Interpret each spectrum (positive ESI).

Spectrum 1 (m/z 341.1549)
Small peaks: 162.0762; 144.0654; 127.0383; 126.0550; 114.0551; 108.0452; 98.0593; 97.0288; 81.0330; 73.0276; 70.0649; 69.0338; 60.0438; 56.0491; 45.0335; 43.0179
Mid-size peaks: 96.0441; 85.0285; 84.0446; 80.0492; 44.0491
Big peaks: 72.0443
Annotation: Likely Glycan Chitobiose, NC1C(OC2C(CO)OC(O)C(N)C2O)OC(CO)C(O)C1O (C12H24N2O9, [M+H]+). Elutes at 0.9 min.
Possible structures for C12H24N2O9 [M+H]+ (probability): Glycan Chitobiose, NC1C(OC2C(CO)OC(O)C(N)C2O)OC(CO)C(O)C1O 0.73 | other 0.27
Peak formulas, by exact mass: 144.0654 = C6H10NO3+ (C6H15NO6 lost) | 126.0550 = C6H8NO2+ | 98.0593 = C5H8NO+ | 96.0441 = C5H6NO+ | 85.0285 = C4H5O2+ | 84.0446 = C4H6NO+ | 80.0492 = C5H6N+ | 72.0443 = C3H6NO+ | 70.0649 = C4H8N+ | 69.0338 = C4H5O+ | 60.0438 = C2H6NO+ | 56.0491 = C3H6N+ | 44.0491 = C2H6N+

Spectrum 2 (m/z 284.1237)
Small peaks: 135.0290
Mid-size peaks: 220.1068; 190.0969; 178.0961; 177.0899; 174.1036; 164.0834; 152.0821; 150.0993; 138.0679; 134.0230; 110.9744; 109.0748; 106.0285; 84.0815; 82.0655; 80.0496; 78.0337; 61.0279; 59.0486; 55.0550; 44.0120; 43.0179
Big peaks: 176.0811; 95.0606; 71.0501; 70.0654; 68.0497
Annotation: Best ion formula, uncertain: C12H18N3O5+. Elutes at 1.3 min.
Peak formulas, by exact mass: 220.1068 = C11H14N3O2+ (CH2O2 + H2O lost) | 190.0969 = C10H12N3O+ (C2H6O4 lost) | 178.0961 = C9H12N3O+ (C3H6O4 lost) | 177.0899 = C11H13O2+ (CH5N3O3 lost) | 176.0811 = C9H10N3O+ (C3H8O4 lost) | 164.0834 = C10H12O2+• | 152.0821 = C7H10N3O+ (C5H8O4 lost) | 135.0290 = C4H7O5+ (C8H11N3 lost) | 134.0230 = C7H4NO2+ (C5H14N2O3 lost) | 106.0285 = C6H4NO+ (C6H14N2O4 lost) | 95.0606 = C5H7N2+ (C7H11NO5 lost) | 84.0815 = C5H10N+ | 82.0655 = C5H8N+ | 80.0496 = C5H6N+ | 78.0337 = C5H4N+ | 70.0654 = C4H8N+ | 68.0497 = C4H6N+ | 61.0279 = C2H5O2+ | 59.0486 = C3H7O+ | 55.0550 = C4H7+ | 43.0179 = C2H3O+

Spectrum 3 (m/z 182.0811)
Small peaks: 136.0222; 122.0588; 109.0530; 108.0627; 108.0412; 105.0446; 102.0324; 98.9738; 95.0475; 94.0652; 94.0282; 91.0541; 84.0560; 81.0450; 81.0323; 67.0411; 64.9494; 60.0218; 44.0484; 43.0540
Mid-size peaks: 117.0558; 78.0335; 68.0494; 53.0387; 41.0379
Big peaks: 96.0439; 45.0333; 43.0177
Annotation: Best ion formula, uncertain: C9H12NO3+. Elutes at 1.2 min.
Possible structures for C9H12NO3 [M]+ (probability): O=C(O)CCC[n+]1cccc(O)c1 (in silico) 0.18 | other 0.82
Peak formulas, by exact mass: 122.0588 = C7H8NO+ (C2H4O2 lost) | 96.0439 = C5H6NO+ (C4H6O2 lost) | 94.0652 = C6H8N+ (C3H4O3 lost) | 94.0282 = C5H4NO+ (C4H8O2 lost) | 91.0541 = C7H7+ (C2H5NO3 lost) | 78.0335 = C5H4N+ (C4H8O3 lost) | 68.0494 = C4H6N+ (C5H6O3 lost) | 53.0387 = C4H5+ (C5H7NO3 lost) | 45.0333 = C2H5O+ (C7H7NO2 lost) | 43.0540 = C3H7+ (C6H5NO3 lost) | 43.0177 = C2H3O+ (C7H9NO2 lost) | 41.0379 = C3H5+ (C6H7NO3 lost)

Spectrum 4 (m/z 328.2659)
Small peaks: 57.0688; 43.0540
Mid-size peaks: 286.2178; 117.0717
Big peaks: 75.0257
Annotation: Fragments with one fitting formula: 57.0688 C4H9+. Formula candidates: C19H38NOS+ (score 0.18, explains 76%). Elutes at 0.8 min.

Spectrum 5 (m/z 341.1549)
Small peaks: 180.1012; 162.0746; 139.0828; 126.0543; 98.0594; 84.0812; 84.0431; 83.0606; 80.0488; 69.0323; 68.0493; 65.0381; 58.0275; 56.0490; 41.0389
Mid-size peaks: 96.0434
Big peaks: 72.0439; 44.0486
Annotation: Likely Glycan Chitobiose, NC1C(OC2C(CO)OC(O)C(N)C2O)OC(CO)C(O)C1O (C12H24N2O9, [M+H]+). Elutes at 1.0 min.
Possible structures for C12H24N2O9 [M+H]+ (probability): Glycan Chitobiose, NC1C(OC2C(CO)OC(O)C(N)C2O)OC(CO)C(O)C1O 0.72 | other 0.28
Peak formulas, by exact mass: 180.1012 = C10H14NO2+ (C2H11NO7 lost) | 126.0543 = C6H8NO2+ | 98.0594 = C5H8NO+ | 96.0434 = C5H6NO+ | 80.0488 = C5H6N+ | 72.0439 = C3H6NO+ | 68.0493 = C4H6N+ | 44.0486 = C2H6N+ | 41.0389 = C3H5+

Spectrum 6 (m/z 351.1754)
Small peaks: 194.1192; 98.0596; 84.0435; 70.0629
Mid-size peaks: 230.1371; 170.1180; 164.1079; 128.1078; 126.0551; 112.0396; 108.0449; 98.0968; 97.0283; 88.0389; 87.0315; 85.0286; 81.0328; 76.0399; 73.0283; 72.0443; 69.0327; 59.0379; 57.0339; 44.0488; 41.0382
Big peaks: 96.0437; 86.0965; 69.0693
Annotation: Likely formula C14H26N2O8 ([M+H]+, ion C14H27N2O8+). This scan alone may not settle the call. Elutes at 1.3 min.
Possible structures for C14H26N2O8 [M+H]+ (probability): CC(C)CC(NCC(=O)C(O)C(O)C(O)CO)C(=O)NCC(=O)O (in silico) 0.09 | CC(C)CC(NC(C=O)C(O)C(O)C(O)CO)C(=O)NCC(=O)O (in silico) 0.03 | other 0.88
Peak formulas, by exact mass: 230.1371 = C11H20NO4+ (C3H7NO4 lost) | 170.1180 = C9H16NO2+ (C5H11NO6 lost) | 128.1078 = C7H14NO+ | 126.0551 = C6H8NO2+ | 112.0396 = C5H6NO2+ | 108.0449 = C6H6NO+ | 98.0968 = C6H12N+ | 98.0596 = C5H8NO+ | 97.0283 = C5H5O2+ | 96.0437 = C5H6NO+ | 88.0389 = C3H6NO2+ | 86.0965 = C5H12N+ | 85.0286 = C4H5O2+ | 84.0435 = C4H6NO+ | 81.0328 = C5H5O+ | 76.0399 = C2H6NO2+ | 73.0283 = C3H5O2+ | 72.0443 = C3H6NO+ | 69.0693 = C5H9+ | 69.0327 = C4H5O+ | 57.0339 = C3H5O+ | 44.0488 = C2H6N+ | 41.0382 = C3H5+

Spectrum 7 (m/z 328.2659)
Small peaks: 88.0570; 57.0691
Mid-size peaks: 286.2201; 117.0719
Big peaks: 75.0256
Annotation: Precursor loses C3H6 to 286.2201. Formula candidates: C19H38NOS+ (score 0.18, explains 67%). Elutes at 0.9 min.

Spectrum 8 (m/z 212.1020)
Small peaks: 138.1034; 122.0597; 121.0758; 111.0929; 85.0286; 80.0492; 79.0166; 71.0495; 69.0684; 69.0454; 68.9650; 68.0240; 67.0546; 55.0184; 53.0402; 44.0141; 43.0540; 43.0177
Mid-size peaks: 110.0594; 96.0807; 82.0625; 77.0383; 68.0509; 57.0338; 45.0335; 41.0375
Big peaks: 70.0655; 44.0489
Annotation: Best ion formula, uncertain: C9H14N3O3+. Elutes at 1.3 min.
Peak formulas, by exact mass: 122.0597 = C7H8NO+ (C2H6N2O2 lost) | 110.0594 = C6H8NO+ (C3H6N2O2 lost) | 96.0807 = C6H10N+ (C3H4N2O3 lost) | 85.0286 = C4H5O2+ (C5H9N3O lost) | 80.0492 = C5H6N+ (C4H8N2O3 lost) | 77.0383 = C6H5+ (C3H9N3O3 lost) | 71.0495 = C4H7O+ (C5H7N3O2 lost) | 70.0655 = C4H8N+ (C5H6N2O3 lost) | 69.0454 = C3H5N2+ (C6H9NO3 lost) | 67.0546 = C5H7+ (C4H7N3O3 lost) | 57.0338 = C3H5O+ (C6H9N3O2 lost) | 45.0335 = C2H5O+ (C7H9N3O2 lost) | 44.0489 = C2H6N+ (C7H8N2O3 lost) | 43.0540 = C3H7+ (C6H7N3O3 lost) | 43.0177 = C2H3O+ (C7H11N3O2 lost) | 41.0375 = C3H5+ (C6H9N3O3 lost)

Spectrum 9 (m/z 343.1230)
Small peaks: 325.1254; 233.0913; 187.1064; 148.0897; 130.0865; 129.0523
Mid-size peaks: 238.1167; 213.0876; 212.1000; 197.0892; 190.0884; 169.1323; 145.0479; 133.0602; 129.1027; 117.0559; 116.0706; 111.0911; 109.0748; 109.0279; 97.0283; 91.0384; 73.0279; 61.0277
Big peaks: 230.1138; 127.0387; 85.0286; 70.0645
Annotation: Fragments with one fitting formula: 130.0865 C6H12NO2+, 129.1027 C6H13N2O+, 116.0706 C5H10NO2+, 111.0911 C6H11N2+, 91.0384 C3H7O3+, 85.0286 C4H5O2+, 73.0279 C3H5O2+, 70.0645 C4H8N+, 61.0277 C2H5O2+. Commonly read as 70.0645 (proline immonium), though other structures fit. Elutes at 1.3 min.

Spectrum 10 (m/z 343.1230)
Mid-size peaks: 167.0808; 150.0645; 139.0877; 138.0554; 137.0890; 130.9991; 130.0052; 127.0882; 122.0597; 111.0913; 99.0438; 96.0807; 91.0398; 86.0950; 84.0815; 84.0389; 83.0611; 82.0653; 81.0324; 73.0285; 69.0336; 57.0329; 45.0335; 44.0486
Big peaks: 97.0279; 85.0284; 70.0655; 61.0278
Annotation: Fragments with one fitting formula: 138.0554 C7H8NO2+, 111.0913 C6H11N2+, 96.0807 C6H10N+, 91.0398 C3H7O3+, 85.0284 C4H5O2+, 84.0815 C5H10N+, 83.0611 C4H7N2+, 82.0653 C5H8N+, 73.0285 C3H5O2+, 70.0655 C4H8N+, 69.0336 C4H5O+, 61.0278 C2H5O2+, 57.0329 C3H5O+, 45.0335 C2H5O+, 44.0486 C2H6N+. Commonly read as 70.0655 (proline immonium), though other structures fit. Formula candidates: C15H24N2O3PS+ (score 0.15, explains 90%). Elutes at 1.2 min.

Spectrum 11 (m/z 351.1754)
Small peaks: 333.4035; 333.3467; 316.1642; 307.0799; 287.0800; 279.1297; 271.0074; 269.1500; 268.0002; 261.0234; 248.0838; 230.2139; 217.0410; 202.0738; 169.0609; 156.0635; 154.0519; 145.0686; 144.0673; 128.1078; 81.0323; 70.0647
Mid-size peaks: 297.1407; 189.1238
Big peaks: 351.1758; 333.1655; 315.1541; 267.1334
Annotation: Likely formula C14H26N2O8 ([M+H]+, ion C14H27N2O8+). Elutes at 1.3 min.
Possible structures for C14H26N2O8 [M+H]+ (probability): CC(C)CC(NC(=O)CNCC(=O)C(O)C(O)C(O)CO)C(=O)O (in silico) 0.09 | CC(C)CC(NC(=O)CNC(C=O)C(O)C(O)C(O)CO)C(=O)O (in silico) 0.08 | other 0.83
Peak formulas, by exact mass: 351.1758 = precursor | 333.1655 = C14H25N2O7+ (H2O lost) | 315.1541 = C14H23N2O6+ (2 H2O lost) | 267.1334 = C13H19N2O4+ (CH8O4 lost) | 189.1238 = C8H17N2O3+ (C6H10O5 lost)

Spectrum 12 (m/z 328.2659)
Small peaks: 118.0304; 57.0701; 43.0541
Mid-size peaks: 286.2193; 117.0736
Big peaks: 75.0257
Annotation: Precursor loses C3H6 to 286.2193. Formula candidates: C19H38NOS+ (score 0.31, explains 83%). Elutes at 0.9 min.

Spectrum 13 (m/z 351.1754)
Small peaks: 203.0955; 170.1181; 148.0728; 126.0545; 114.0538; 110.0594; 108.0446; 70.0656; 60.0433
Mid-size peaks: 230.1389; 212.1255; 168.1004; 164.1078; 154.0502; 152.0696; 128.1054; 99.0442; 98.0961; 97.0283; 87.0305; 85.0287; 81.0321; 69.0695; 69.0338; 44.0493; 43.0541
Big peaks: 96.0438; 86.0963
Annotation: Likely formula C14H26N2O8 ([M+H]+, ion C14H27N2O8+). Class: Carboxylic acids and derivatives. This scan alone may not settle the call. Elutes at 1.3 min.
Peak formulas, by exact mass: 230.1389 = C11H20NO4+ (C3H7NO4 lost) | 170.1181 = C9H16NO2+ (C5H11NO6 lost) | 164.1078 = C10H14NO+ (C4H13NO7 lost) | 154.0502 = C7H8NO3+ (C7H19NO5 lost) | 152.0696 = C8H10NO2+ (C6H17NO6 lost) | 126.0545 = C6H8NO2+ | 114.0538 = C5H8NO2+ | 110.0594 = C6H8NO+ | 108.0446 = C6H6NO+ | 99.0442 = C5H7O2+ | 98.0961 = C6H12N+ | 97.0283 = C5H5O2+ | 96.0438 = C5H6NO+ | 86.0963 = C5H12N+ | 85.0287 = C4H5O2+ | 70.0656 = C4H8N+ | 69.0695 = C5H9+ | 69.0338 = C4H5O+ | 44.0493 = C2H6N+ | 43.0541 = C3H7+

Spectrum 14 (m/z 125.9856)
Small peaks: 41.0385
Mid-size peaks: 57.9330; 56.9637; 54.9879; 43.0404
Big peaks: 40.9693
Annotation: Reads as inorganic or metal-containing ion. Elutes at 0.9 min.

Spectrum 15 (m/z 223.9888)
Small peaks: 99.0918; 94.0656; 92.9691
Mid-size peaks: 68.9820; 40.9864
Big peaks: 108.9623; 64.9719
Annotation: Reads as inorganic or metal-containing ion. Elutes at 1.0 min.

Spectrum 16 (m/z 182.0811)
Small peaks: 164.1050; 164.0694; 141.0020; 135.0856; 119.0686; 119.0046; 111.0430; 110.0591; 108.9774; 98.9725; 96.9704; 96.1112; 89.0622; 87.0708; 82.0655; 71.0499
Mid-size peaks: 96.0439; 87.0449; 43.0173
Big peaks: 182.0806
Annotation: Likely formula C9H11NO3 ([M+H]+, ion C9H12NO3+). Elutes at 1.3 min.
Peak formulas, by exact mass: 182.0806 = precursor | 164.0694 = C9H10NO2+ (H2O lost) | 111.0430 = C6H7O2+ (C3H5NO lost) | 110.0591 = C6H8NO+ (C3H4O2 lost) | 96.0439 = C5H6NO+ (C4H6O2 lost) | 87.0449 = C4H7O2+ (C5H5NO lost) | 82.0655 = C5H8N+ (C4H4O3 lost) | 71.0499 = C4H7O+ (C5H5NO2 lost) | 43.0173 = C2H3O+ (C7H9NO2 lost)

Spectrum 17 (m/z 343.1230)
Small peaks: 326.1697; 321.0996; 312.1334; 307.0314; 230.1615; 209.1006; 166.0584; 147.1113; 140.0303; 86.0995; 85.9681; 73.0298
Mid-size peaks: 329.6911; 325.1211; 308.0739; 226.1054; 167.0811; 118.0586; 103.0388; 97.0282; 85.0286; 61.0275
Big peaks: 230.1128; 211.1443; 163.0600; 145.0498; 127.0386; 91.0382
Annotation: Likely formula C12H22O11 ([M+H]+, ion C12H23O11+). Elutes at 1.3 min.
Peak formulas, by exact mass: 209.1006 = C8H17O6+ (C4H6O5 lost) | 163.0600 = C6H11O5+ (C6H12O6 lost) | 145.0498 = C6H9O4+ (C6H14O7 lost) | 127.0386 = C6H7O3+ | 103.0388 = C4H7O3+ | 97.0282 = C5H5O2+ | 91.0382 = C3H7O3+ | 85.0286 = C4H5O2+ | 61.0275 = C2H5O2+

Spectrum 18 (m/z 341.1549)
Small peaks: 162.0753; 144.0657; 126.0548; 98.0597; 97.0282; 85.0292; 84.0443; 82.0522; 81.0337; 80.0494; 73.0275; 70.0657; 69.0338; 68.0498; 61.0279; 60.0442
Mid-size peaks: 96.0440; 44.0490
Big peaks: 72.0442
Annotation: Likely Glycan Chitobiose, NC1C(OC2C(CO)OC(O)C(N)C2O)OC(CO)C(O)C1O (C12H24N2O9, [M+H]+). Elutes at 1.0 min.
Possible structures for C12H24N2O9 [M+H]+ (probability): Glycan Chitobiose, NC1C(OC2C(CO)OC(O)C(N)C2O)OC(CO)C(O)C1O 0.74 | other 0.26
Peak formulas, by exact mass: 126.0548 = C6H8NO2+ | 98.0597 = C5H8NO+ | 96.0440 = C5H6NO+ | 84.0443 = C4H6NO+ | 80.0494 = C5H6N+ | 72.0442 = C3H6NO+ | 44.0490 = C2H6N+

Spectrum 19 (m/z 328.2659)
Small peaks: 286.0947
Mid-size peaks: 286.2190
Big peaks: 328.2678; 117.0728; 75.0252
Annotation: Precursor loses C3H6 to 286.2190. Formula candidates: C19H38NOS+ (score 0.23, explains 88%). Elutes at 0.8 min.

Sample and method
Sample origin: Penicillium atrosanguineum
Instrument: 6545 Q-TOF LC/MS
Preparation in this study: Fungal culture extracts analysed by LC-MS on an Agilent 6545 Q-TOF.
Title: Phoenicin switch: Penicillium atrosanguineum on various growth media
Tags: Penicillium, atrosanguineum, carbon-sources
